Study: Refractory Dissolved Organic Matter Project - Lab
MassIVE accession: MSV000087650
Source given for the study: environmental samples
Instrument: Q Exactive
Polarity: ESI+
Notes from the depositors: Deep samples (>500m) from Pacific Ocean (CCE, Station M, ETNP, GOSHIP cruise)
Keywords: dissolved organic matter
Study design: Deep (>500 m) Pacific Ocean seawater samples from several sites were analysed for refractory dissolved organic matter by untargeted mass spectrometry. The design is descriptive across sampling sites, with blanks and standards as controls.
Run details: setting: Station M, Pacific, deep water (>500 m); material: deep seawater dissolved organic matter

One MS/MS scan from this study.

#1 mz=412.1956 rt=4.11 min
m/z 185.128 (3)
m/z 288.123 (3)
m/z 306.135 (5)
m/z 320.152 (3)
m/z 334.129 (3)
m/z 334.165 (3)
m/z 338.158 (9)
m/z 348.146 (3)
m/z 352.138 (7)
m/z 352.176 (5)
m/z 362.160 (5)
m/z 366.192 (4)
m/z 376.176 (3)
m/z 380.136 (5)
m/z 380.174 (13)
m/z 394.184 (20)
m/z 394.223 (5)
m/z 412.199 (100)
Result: Mass differences fit H2O to 394.184.
